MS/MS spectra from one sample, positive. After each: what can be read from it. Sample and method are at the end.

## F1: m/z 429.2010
82.065:57 <C5H8N+>|108.081:311 <C7H10N+>|109.084:19|162.091:17 <C10H12NO+>|174.091:22 <C11H12NO+>|188.070:43 <C11H10NO2+>|190.086:85 <C11H12NO2+>|192.102:28 <C11H14NO2+>|206.117:49 <C12H16NO2+>|222.112:33 <C12H16NO3+>|224.129:17 <C12H18NO3+>|236.128:25 <C13H18NO3+>|237.136:30|263.118:18 <C17H15N2O+>|292.157:17|297.123:25 <C17H17N2O3+>|395.199:35|411.196:41|412.201:36 <C23H28N2O5+•>|413.207:57|427.186:184|429.202:999 <precursor>
Best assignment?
Tentative composition C23H29N2O6+. RT 926 s.

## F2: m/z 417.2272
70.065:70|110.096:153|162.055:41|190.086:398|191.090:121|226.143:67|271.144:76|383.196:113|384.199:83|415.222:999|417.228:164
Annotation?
Small ions: 110.096 C7H12N+, 70.065 C4H8N+. Formula: undetermined. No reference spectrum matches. RT 934 s.

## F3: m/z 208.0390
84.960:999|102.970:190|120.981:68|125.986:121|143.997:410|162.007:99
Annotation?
Probably not a sample metabolite as such: calcium adduct ion, CaC7H10N3O2+. RT 932 s.

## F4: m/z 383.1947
110.096:55 <C7H12N+>|160.076:219 <C10H10NO+>|174.091:125 <C11H12NO+>|190.086:70 <C11H12NO2+>|201.102:27 <C12H13N2O+>|213.103:43 <C13H13N2O+>|217.098:41 <C12H13N2O2+>|226.144:36 <C12H20NO3+>|241.133:115 <C15H17N2O+>|267.149:42 <C17H19N2O+>|269.165:37 <C17H21N2O+>|271.144:280 <C16H19N2O2+>|272.147:44|279.149:52 <C18H19N2O+>|281.165:59 <C18H21N2O+>|295.145:28 <C18H19N2O2+ (C4H8O2 lost)>|309.124:40 <C18H17N2O3+ (C4H10O lost)>|323.139:62 <C19H19N2O3+ (C3H8O lost)>|351.169:33 <C21H23N2O3+ (CH4O lost)>|353.187:126 <C21H25N2O3+ (CH2O lost)>|381.181:67|383.197:999 <precursor>
Which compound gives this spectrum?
The ion is C22H27N2O4+. This scan alone may not settle the call. RT 936 s.

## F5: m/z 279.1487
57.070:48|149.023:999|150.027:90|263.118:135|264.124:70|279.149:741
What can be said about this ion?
Formula candidates: C10H23N4O3S+ (72% of fragment height). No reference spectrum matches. RT 923 s.

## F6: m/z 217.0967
147.067:21|158.083:17|160.075:22 <C10H10NO+ (C2H3NO lost)>|162.091:85 <C10H12NO+ (C2HNO lost)>|174.079:30|174.092:37 <C11H12NO+ (HNCO lost)>|188.070:20 <C11H10NO2+ (CH3N lost)>|188.095:31|189.102:348 <C11H13N2O+ (CO lost)>|190.105:46|202.074:29|217.097:999 <precursor>
Identity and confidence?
Likely 1,2,3,4-Tetrahydro-6-Methoxy-1-oxo-beta-carboline, COc1ccc2[nH]c3c(c2c1)CCNC3=O or a close isomer (C12H12N2O2, [M+H]+). RT 923 s.
Chance of each structure for C12H12N2O2 [M+H]+: 1,2,3,4-Tetrahydro-6-Methoxy-1-oxo-beta-carboline, COc1ccc2[nH]c3c(c2c1)CCNC3=O: 0.16; Harmalacidine, COc1ccc2c3c([nH]c2c1)C(=O)NCC3: 0.07; 6-methoxy-1,2,4,9-tetrahydropyrido[3,4-b]indol-3-one, COc1ccc2[nH]c3c(c2c1)CC(=O)NC3: 0.07; 8-methoxy-2,3,4,9-tetrahydropyrido[3,4-b]indol-1-one, COc1cccc2c3c([nH]c12)C(=O)NCC3: 0.05; 5-methoxy-2,3,4,9-tetrahydropyrido[3,4-b]indol-1-one, COc1cccc2[nH]c3c(c12)CCNC3=O: 0.04; other: 0.61

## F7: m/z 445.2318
95.049:27 <C6H7O+>|110.097:13 <C7H12N+>|139.076:14 <C8H11O2+>|155.070:22 <C8H11O3+>|174.092:16 <C11H12NO+>|175.063:14|190.086:279 <C11H12NO2+>|191.090:33|202.086:27 <C12H12NO2+>|255.113:16 <C15H15N2O2+>|283.114:30 <C21H15O+>|283.145:28 <C17H19N2O2+>|284.111:19 <C13H18NO6+>|284.147:15|301.154:50 <C17H21N2O3+>|311.140:17 <C18H19N2O3+>|399.192:13 <C22H27N2O5+ (C2H6O lost)>|413.209:24 <C23H29N2O5+ (CH4O lost)>|414.213:13|427.225:26 <C24H31N2O5+ (H2O lost)>|443.179:103|445.234:999 <precursor>
Annotation?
Likely formula C24H32N2O6 ([M+H]+, ion C24H33N2O6+). RT 935 s.

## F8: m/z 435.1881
89.060:26|110.097:20 <C7H12N+>|187.916:17|190.086:28 <C11H12NO2+>|198.053:79 <C10H9NNaO2+>|212.069:104 <C11H11NNaO2+>|228.099:30 <C12H15NNaO2+>|229.097:181 <C13H13N2O2+>|230.100:41|238.143:20 <C13H20NO3+>|246.110:22 <C12H17NNaO3+>|257.092:32|261.123:94 <C14H17N2O3+>|289.118:235|290.121:97|291.125:20|401.170:55|402.173:36|415.216:26|433.189:24|433.227:49|435.189:999 <precursor>
Which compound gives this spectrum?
Tentative composition C23H28N2NaO5+. RT 929 s.

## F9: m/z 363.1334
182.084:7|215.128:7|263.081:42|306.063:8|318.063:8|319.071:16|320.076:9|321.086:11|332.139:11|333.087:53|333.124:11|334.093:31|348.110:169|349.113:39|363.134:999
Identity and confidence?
Formula candidates: C21H19N2O4+ (76% of fragment height). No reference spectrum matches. RT 924 s.

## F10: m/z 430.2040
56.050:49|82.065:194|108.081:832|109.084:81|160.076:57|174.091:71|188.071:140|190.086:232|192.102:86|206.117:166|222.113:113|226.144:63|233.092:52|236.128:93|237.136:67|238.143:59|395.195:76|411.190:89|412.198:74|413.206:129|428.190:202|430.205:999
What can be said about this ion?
Small ions: 108.081 C7H10N+, 82.065 C5H8N+, 56.050 C3H6N+. Formula: undetermined. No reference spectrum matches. RT 924 s.

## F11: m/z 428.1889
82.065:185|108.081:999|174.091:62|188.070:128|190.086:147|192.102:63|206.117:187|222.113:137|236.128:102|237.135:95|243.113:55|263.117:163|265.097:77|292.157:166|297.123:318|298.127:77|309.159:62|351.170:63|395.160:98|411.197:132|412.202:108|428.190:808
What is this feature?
Likely formula C23H26N2O6 ([M+H]+, ion C23H27N2O6+). The selected precursor is its M+1 isotope peak. RT 927 s.

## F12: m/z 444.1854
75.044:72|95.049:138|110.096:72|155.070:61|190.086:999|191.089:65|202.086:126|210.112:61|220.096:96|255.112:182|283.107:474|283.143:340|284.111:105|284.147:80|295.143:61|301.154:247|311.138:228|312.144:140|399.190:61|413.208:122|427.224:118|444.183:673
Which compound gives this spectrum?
Precursor loses C5H8O4 to 312.144. Small ions: 110.096 C7H12N+, 95.049 C6H7O+, 75.044 C3H7O2+. Formula: undetermined. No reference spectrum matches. RT 937 s.

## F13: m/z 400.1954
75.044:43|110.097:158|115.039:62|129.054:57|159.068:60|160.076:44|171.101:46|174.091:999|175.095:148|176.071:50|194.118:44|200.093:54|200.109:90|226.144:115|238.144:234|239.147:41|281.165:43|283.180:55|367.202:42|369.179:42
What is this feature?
Precursor loses C6H10O5 to 238.144. Small ions: 115.039 C5H7O3+, 110.097 C7H12N+. Formula: undetermined. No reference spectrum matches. RT 936 s.

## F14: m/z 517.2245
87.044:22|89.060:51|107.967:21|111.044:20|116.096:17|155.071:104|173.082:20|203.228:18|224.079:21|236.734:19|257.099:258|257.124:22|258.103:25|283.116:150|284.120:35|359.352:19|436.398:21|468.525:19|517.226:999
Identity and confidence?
Small ions: 155.071 C8H11O3+, 89.060 C4H9O2+, 87.044 C4H7O2+. Formula: undetermined. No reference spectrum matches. RT 925 s.

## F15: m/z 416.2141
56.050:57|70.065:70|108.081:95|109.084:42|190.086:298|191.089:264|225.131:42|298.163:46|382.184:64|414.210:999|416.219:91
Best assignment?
Small ions: 108.081 C7H10N+, 70.065 C4H8N+, 56.050 C3H6N+. Formula: undetermined. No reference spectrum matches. RT 923 s.

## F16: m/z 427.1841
108.081:12 <C7H10N+>|238.109:23 <C15H14N2O+•>|263.118:73 <C17H15N2O+>|265.097:36 <C16H13N2O2+>|279.112:25 <C17H15N2O2+>|279.149:16 <C18H19N2O+>|281.092:14 <C16H13N2O3+>|292.156:81 <C19H20N2O+•>|293.160:16|297.123:108 <C17H17N2O3+>|298.126:21|307.107:14 <C18H15N2O3+>|307.144:12 <C19H19N2O2+>|309.159:33 <C19H21N2O2+>|351.170:36 <C21H23N2O3+ (C2H4O3 lost)>|367.165:13 <C21H23N2O4+ (C2H4O2 lost)>|383.160:13 <C21H23N2O5+ (C2H4O lost)>|395.158:29 <C22H23N2O5+ (CH4O lost)>|399.191:27 <C22H27N2O5+ (CO lost)>|411.149:31|412.160:25|427.186:999 <precursor>
What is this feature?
Likely formula C23H26N2O6 ([M+H]+, ion C23H27N2O6+). RT 935 s.

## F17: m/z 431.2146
56.050:52 <C3H6N+>|89.060:49|108.081:47 <C7H10N+>|110.096:110 <C7H12N+>|115.039:36 <C5H7O3+>|129.055:39 <C6H9O3+>|160.076:36 <C10H10NO+>|176.070:39 <C10H10NO2+>|188.071:36 <C11H10NO2+>|190.086:128 <C11H12NO2+>|193.049:34 <C10H9O4+>|206.081:45 <C11H12NO3+>|224.129:48 <C12H18NO3+>|226.144:107 <C12H20NO3+>|238.143:103 <C13H20NO3+>|265.107:60 <C14H17O5+>|395.198:43 <C23H27N2O4+ (2 H2O lost)>|397.214:131|413.209:88 <C23H29N2O5+ (H2O lost)>|414.211:39|429.200:92|431.218:999 <precursor>
Which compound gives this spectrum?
Likely formula C23H30N2O6 ([M+H]+, ion C23H31N2O6+). RT 937 s.

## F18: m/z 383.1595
70.065:54 <C4H8N+>|108.081:52 <C7H10N+>|110.097:154 <C7H12N+>|132.081:64 <C9H10N+>|160.076:673 <C10H10NO+>|174.091:450 <C11H12NO+>|201.102:93 <C12H13N2O+>|213.102:56 <C13H13N2O+>|226.143:81|241.133:284 <C15H17N2O+>|267.149:114 <C17H19N2O+>|269.165:107 <C17H21N2O+>|281.164:54 <C18H21N2O+>|307.109:128 <C18H15N2O3+ (C3H8O2 lost)>|308.114:97|323.138:999 <C19H19N2O3+ (C2H4O2 lost)>|324.141:225|353.186:292|365.149:260 <C21H21N2O4+ (H2O lost)>|366.152:67|381.181:57|383.159:698 <precursor>
Which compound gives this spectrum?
Likely formula C21H22N2O5 ([M+H]+, ion C21H23N2O5+). RT 925 s.

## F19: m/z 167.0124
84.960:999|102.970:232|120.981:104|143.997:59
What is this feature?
Reads as inorganic or metal-containing ion. RT 940 s.

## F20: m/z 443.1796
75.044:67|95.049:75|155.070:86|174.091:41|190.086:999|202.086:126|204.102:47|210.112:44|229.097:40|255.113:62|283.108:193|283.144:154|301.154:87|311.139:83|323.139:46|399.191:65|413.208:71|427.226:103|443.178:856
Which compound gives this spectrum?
Probably not a sample metabolite as such: calcium adduct ion, CaC17H31N4O7+. RT 933 s.

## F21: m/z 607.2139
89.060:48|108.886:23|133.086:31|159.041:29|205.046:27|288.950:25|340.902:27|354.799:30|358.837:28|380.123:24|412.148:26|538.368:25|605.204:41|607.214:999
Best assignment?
Tentative composition C31H36NaO11+. This scan alone may not settle the call. RT 932 s.

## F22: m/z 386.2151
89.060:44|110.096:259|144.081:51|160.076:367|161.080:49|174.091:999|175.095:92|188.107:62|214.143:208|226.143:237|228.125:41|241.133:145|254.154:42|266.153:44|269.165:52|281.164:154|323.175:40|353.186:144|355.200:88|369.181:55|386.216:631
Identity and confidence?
The ion is C22H29N2O4+. The selected precursor is its M+1 isotope peak. RT 928 s.

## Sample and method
Sample origin: Mitragyna speciosa
Acquired on: Q Exactive Plus
Sample: strain: red vein; method: positive mode, Q Exactive Plus; material: leaf
Project: Mitragyna speciosa alkaloid fraction from MeOH crude extract
